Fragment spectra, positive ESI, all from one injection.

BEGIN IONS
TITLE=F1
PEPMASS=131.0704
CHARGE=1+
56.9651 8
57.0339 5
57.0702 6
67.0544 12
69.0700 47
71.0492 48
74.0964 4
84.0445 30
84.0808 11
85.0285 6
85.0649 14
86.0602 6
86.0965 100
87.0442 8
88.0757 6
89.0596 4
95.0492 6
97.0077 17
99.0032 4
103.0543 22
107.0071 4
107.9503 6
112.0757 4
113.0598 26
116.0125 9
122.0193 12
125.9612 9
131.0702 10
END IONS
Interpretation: Mass differences fit H2O to 113.0598, CH2O2 to 85.0649, C2H4O2 to 71.0492, CH2O2 + H2O to 67.0544. Low-mass fragments fit 113.0598 C6H9O2+, 87.0442 C4H7O2+, 86.0602 C4H8NO+, 85.0649 C5H9O+, 85.0285 C4H5O2+, 84.0445 C4H6NO+, 71.0492 C4H7O+, 69.0700 C5H9+, 67.0544 C5H7+, 57.0702 C4H9+, 57.0339 C3H5O+. No confident formula. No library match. Eluted at 0.5 min.

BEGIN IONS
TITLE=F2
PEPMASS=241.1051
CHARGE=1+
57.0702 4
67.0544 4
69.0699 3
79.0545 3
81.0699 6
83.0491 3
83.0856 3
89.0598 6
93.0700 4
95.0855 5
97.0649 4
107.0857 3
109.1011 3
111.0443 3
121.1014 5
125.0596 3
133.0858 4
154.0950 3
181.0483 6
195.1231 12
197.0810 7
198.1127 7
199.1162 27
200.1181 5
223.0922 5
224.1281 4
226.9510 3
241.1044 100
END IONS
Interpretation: Ion formula C10H18NaO5+; adduct and structure open. Another ion of the same compound would help confirm this. Eluted at 0.5 min.

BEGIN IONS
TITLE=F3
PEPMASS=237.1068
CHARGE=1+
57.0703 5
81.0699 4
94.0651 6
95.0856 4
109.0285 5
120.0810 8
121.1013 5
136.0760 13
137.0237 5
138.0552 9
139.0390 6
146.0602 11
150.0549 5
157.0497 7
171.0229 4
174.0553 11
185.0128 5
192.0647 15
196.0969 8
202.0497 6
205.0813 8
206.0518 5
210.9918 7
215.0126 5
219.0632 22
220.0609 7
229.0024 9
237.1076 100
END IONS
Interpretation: Mass differences fit CH4O to 205.0813. Low-mass fragments fit 136.0760 C8H10NO+, 121.1013 C9H13+, 120.0810 C8H10N+, 95.0856 C7H11+, 94.0651 C6H8N+, 81.0699 C6H9+, 57.0703 C4H9+. No confident formula. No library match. Eluted at 0.5 min.

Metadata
Sample origin: Alternaria
Mass spectrometer: Q Exactive
Study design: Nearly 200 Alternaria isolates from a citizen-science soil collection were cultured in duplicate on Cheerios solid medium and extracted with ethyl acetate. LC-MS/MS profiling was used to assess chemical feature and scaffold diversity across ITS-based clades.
Sample metadata: time: 3 weeks; extract: ethyl acetate; method: C18 reverse phase, positive ESI, Q Exactive; material: fungal culture extract
Data set: Chemical and Genetic Fungal Diversity
